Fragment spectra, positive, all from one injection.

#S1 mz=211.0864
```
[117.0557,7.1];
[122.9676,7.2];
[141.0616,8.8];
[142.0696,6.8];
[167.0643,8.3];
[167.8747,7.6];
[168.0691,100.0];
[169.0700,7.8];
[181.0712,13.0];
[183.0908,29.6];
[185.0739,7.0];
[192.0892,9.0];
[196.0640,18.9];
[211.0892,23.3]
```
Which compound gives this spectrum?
Ion C13H11N2O+, likely [M+H]+ of C13H10N2O; structure open. A better scan would help confirm this. RT = 1.4 min.
Annotated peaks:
183.0908 = C12H11N2+
211.0892 = C13H11N2O+ (precursor)
Candidates, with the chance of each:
Pyocyanin, C[n+]1c2ccccc2nc2c([O-])cccc21 as [M+H]+ 0.09
1-Methoxyphenazine, COc1cccc2nc3ccccc3nc12 as [M+H]+ 0.08
C[n+]1c2ccccc2nc2cc(O)ccc21 as [M]+ 0.07
something else 0.76

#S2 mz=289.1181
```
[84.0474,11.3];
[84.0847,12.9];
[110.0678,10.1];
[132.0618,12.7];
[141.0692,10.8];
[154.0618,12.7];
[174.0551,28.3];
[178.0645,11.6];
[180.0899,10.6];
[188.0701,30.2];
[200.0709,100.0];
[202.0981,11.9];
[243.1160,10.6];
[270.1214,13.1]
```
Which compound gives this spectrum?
Ion C15H17N2O4+, likely [M+H]+ of C15H16N2O4; structure open. RT = 3.2 min.
Annotated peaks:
141.0692 = C11H9+
174.0551 = C10H8NO2+
178.0645 = C13H8N+
188.0701 = C11H10NO2+
200.0709 = C12H10NO2+
Candidates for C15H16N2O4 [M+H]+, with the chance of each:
Apaziquone, Cn1c(C=CCO)c(CO)c2c1C(=O)C=C(N1CC1)C2=O 0.46
CN(C)C(=O)OC1COc2ccc3[nH]c(=O)ccc3c2C1 0.08
CCNC(=O)OC1COc2ccc3[nH]c(=O)ccc3c2C1 0.05
something else 0.41

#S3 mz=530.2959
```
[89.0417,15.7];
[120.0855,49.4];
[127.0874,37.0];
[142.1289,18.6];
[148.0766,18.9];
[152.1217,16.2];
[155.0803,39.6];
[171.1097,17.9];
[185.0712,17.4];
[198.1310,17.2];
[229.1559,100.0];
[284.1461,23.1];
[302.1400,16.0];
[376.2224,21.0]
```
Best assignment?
Best ion formula, uncertain: C27H40N5O6+. A better scan would help confirm this. RT = 3.9 min.
Annotated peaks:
127.0874 = C6H11N2O+
148.0766 = C9H10NO+
185.0712 = C11H9N2O+
229.1559 = C11H21N2O3+
302.1400 = C17H20NO4+
Candidates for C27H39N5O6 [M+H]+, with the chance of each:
CCC(C)C(NC(=O)C1CCCN1C(=O)C(Cc1ccccc1)NC(=O)C1CCCN1C(=O)CN)C(=O)O 0.13
CC(C)CC(NC(=O)C1CCCN1C(=O)C(Cc1ccccc1)NC(=O)C1CCCN1C(=O)CN)C(=O)O 0.08
CC=C(NC(=O)C(C)N)C(=O)NC(Cc1ccccc1)C(=O)N1CCCC1C(=O)NC(CC(C)C)C(=O)O (in silico) 0.03
something else 0.76

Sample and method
Organism listed for the study: Homo sapiens
MS platform: maXis
Preparation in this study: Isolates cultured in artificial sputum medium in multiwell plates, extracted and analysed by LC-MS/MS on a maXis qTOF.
Material: culture
Medium: artificial sputum medium
Data set: CF Strains ASM Media
Keywords: Cystic Fibrosis, isolates, pathogen
Accession: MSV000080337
